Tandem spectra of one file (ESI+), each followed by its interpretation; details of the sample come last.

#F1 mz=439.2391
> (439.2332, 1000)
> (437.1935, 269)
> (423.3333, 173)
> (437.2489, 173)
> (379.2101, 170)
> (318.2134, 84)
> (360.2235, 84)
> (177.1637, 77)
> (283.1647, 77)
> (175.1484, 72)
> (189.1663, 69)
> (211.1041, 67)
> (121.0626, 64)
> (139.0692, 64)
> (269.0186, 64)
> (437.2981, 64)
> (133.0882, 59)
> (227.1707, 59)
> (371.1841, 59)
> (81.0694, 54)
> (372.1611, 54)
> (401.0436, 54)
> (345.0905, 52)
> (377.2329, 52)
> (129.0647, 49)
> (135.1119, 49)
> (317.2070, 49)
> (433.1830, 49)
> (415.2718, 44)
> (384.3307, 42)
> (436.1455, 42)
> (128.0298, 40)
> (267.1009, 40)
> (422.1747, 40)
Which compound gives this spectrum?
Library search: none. No formula scored well. Small ions: 135.1119 C5H15N2O2+, 129.0647 C5H9N2O2+, 81.0694 C6H9+. Elutes at 5.8 min.

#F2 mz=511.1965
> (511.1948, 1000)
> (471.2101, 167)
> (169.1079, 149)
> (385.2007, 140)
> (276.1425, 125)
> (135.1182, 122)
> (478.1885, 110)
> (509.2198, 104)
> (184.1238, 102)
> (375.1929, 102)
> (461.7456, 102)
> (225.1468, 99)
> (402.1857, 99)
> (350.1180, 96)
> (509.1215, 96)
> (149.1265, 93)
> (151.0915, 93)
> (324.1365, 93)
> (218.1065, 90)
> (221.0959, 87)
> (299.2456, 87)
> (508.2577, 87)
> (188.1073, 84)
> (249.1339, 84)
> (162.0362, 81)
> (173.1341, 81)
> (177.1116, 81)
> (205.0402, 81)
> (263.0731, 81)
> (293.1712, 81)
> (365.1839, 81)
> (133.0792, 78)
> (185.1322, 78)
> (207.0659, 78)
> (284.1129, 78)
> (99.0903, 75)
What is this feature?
Tentative composition C26H32NaO9+. Another ion of the same compound would help confirm this. Elutes at 4.3 min.

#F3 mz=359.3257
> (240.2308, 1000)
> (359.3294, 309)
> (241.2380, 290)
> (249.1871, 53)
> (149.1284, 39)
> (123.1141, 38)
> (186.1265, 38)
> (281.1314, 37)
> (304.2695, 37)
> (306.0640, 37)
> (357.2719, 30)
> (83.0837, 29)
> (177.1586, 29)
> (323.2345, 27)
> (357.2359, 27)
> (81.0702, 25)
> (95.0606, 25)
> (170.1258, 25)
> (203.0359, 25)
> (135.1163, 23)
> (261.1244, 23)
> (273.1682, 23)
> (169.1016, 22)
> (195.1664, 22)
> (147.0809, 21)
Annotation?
Tentative composition C20H43N2O3+. Elutes at 5.0 min.
Peak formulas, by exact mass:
- m/z 240.2308 C15H30NO+
- m/z 359.3294 precursor

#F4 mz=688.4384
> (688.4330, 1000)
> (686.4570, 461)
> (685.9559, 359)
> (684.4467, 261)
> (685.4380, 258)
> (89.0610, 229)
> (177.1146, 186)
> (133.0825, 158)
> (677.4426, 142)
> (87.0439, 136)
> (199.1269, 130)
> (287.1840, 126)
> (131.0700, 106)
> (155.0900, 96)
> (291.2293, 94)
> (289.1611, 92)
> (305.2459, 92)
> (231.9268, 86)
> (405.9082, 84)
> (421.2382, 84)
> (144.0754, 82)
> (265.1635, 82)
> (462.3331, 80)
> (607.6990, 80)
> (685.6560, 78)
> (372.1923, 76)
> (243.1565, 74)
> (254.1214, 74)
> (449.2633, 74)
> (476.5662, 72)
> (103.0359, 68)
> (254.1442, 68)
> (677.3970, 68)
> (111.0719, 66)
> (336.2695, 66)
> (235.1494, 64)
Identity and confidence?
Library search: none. No formula scored well. Small ions: 144.0754 C5H10N3O2+, 131.0700 C6H11O3+, 87.0439 C4H7O2+. Elutes at 6.5 min.

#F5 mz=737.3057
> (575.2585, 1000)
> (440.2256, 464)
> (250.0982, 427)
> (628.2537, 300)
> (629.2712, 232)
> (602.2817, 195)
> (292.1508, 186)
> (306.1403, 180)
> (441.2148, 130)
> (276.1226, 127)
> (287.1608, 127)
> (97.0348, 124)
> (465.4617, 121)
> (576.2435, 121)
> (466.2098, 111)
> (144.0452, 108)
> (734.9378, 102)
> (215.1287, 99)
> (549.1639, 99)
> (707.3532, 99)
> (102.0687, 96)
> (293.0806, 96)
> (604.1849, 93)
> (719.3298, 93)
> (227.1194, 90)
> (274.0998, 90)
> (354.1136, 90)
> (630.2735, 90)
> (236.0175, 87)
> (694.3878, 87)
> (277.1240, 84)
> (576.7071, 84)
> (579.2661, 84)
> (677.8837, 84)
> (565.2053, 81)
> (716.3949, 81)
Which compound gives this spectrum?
Tentative composition C39H46FN2O11+. Elutes at 4.7 min.
Peak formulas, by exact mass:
- m/z 144.0452 C6H7FNO2+
- m/z 227.1194 C11H16FN2O2+
- m/z 287.1608 C10H24FN2O6+
- m/z 549.1639 C29H26FN2O8+

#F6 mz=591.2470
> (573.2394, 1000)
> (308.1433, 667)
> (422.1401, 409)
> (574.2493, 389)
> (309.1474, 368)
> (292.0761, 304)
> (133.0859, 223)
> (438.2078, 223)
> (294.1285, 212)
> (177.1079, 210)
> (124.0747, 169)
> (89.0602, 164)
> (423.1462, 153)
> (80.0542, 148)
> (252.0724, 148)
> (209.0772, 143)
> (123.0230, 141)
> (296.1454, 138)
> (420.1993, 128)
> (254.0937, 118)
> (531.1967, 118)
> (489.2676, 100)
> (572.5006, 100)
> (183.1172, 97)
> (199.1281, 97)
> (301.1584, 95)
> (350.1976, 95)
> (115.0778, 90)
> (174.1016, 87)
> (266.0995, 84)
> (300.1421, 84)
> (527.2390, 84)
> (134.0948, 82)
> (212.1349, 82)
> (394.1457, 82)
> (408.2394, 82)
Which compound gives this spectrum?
C33H36FN2O7+; most likely C33H35FN2O7 as [M+H]+. No structure assigned. This scan alone may not settle the call. Elutes at 4.8 min.
Peak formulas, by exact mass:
- m/z 124.0747 C7H10NO+
- m/z 134.0948 C9H12N+
- m/z 252.0724 C11H12N2O5+•
- m/z 266.0995 C13H16NO5+
- m/z 294.1285 C19H17FNO+
- m/z 420.1993 C22H30NO7+
- m/z 422.1401 C24H21FNO5+
- m/z 573.2394 C33H34FN2O6+ (H2O lost)

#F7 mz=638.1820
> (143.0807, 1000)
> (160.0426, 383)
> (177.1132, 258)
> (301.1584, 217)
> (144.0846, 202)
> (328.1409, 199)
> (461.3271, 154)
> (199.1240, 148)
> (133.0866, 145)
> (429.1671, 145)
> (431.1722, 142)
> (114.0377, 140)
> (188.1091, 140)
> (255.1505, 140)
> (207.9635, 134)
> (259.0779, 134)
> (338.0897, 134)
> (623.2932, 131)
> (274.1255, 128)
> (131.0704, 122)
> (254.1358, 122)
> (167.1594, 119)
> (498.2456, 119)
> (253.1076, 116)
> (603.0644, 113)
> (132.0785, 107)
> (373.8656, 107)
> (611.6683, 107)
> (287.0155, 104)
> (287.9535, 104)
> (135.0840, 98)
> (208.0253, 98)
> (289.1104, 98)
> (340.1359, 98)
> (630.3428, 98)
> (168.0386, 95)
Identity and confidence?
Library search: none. No formula scored well. Small ions: 168.0386 C6H6N3O3+, 143.0807 C6H11N2O2+, 131.0704 C6H11O3+. Elutes at 4.3 min.

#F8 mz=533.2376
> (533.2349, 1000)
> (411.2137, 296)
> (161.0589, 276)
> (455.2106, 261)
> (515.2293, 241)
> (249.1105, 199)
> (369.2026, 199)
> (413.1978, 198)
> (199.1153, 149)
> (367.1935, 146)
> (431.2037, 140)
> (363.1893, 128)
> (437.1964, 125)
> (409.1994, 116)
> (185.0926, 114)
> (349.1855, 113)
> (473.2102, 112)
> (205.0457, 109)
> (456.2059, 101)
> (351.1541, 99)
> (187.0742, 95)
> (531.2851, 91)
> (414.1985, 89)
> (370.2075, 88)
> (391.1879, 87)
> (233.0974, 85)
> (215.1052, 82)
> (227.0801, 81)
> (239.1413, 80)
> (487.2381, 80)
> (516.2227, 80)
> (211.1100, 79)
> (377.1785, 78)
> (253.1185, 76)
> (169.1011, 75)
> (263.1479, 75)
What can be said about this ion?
Tentative composition C28H37O10+. Elutes at 3.8 min.
Peak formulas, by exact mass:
- m/z 161.0589 C10H9O2+
- m/z 169.1011 C13H13+
- m/z 187.0742 C12H11O2+
- m/z 211.1100 C15H15O+
- m/z 215.1052 C14H15O2+
- m/z 239.1413 C17H19O+
- m/z 249.1105 C14H17O4+
- m/z 263.1479 C12H23O6+
- m/z 349.1855 C16H29O8+
- m/z 367.1935 C16H31O9+
- m/z 369.2026 C23H29O4+
- m/z 377.1785 C17H29O9+
- m/z 391.1879 C25H27O4+
- m/z 409.1994 C25H29O5+
- m/z 411.2137 C25H31O5+
- m/z 431.2037 C24H31O7+
- m/z 437.1964 C26H29O6+ (C2H8O4 lost)
- m/z 533.2349 precursor

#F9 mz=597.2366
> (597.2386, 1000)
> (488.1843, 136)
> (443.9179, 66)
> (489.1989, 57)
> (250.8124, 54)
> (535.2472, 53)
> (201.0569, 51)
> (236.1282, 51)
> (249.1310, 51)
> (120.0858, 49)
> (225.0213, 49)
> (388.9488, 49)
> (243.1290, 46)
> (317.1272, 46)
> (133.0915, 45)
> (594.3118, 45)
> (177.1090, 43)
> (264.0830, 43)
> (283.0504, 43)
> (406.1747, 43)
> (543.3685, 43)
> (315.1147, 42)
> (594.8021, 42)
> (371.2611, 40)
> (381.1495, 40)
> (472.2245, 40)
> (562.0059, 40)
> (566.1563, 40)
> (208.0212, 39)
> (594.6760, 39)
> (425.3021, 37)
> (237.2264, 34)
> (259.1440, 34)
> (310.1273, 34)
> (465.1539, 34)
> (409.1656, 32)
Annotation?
[M+Na]+ of C33H35FN2O6, probably para-Hydroxyatorvastatin, CC(C)c1c(C(=O)Nc2ccc(O)cc2)c(-c2ccccc2)c(-c2ccc(F)cc2)n1CCC(O)CC(O)CC(=O)O. Likely class: Pyrroles. Another ion of the same compound would help confirm this. Elutes at 5.3 min.
Peak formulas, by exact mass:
- m/z 249.1310 C11H21O6+
- m/z 310.1273 C15H20NO6+
- m/z 371.2611 C27H33N+•
- m/z 381.1495 C23H22FO4+
- m/z 597.2386 precursor

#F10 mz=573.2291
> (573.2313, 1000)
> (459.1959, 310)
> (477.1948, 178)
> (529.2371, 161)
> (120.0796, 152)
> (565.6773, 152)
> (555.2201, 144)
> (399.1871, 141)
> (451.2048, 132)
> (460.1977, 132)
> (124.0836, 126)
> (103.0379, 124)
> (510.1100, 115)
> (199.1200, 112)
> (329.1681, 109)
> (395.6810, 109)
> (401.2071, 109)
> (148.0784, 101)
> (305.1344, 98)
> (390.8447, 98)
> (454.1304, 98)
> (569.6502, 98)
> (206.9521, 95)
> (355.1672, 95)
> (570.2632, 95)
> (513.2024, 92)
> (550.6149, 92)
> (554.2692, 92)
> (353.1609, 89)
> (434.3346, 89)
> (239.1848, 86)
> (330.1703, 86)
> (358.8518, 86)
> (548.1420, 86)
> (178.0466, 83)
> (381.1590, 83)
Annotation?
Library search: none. No formula scored well. Losses from the precursor: CO2 to 529.2371. Small ions: 120.0796 C8H10N+, 103.0379 C4H7O3+. Often a marker: 120.0796 (phenylalanine immonium); isomers are possible. Elutes at 3.8 min.

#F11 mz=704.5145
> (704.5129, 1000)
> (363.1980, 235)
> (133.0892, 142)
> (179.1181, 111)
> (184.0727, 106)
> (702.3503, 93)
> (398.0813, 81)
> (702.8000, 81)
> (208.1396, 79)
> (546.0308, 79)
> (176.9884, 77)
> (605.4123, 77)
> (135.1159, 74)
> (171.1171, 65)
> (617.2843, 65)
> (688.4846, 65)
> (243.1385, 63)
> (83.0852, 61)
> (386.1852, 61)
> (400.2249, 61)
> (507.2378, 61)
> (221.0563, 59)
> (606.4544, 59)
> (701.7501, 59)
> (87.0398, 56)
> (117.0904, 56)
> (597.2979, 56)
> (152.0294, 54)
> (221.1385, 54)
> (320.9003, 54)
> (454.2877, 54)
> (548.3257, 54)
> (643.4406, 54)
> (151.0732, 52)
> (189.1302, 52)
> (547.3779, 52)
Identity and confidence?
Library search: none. No formula scored well. Small ions: 171.1171 C13H15+, 135.1159 C10H15+, 83.0852 C6H11+. Elutes at 6.0 min.

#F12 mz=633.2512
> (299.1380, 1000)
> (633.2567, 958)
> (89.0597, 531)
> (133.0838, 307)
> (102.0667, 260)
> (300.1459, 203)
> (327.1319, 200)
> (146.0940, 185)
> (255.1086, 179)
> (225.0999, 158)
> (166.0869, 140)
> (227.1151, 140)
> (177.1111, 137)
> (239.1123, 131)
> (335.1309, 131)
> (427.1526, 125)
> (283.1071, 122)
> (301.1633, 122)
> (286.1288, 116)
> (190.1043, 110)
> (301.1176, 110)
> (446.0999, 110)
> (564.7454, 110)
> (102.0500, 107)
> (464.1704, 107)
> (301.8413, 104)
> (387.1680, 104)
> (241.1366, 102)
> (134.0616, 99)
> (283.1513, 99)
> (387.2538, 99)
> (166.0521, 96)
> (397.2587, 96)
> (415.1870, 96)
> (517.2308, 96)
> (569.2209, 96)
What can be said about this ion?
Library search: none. No formula scored well. Small ions: 89.0597 C4H9O2+. Often a marker: 89.0597 (polyethylene glycol unit); isomers are possible. Elutes at 4.8 min.

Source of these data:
Organism: Homo sapiens
Mass spectrometer: maXis
Study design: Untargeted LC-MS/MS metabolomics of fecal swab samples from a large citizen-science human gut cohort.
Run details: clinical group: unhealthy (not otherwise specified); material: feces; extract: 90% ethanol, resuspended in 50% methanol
Study: AmericanGut3K dataset
Accession: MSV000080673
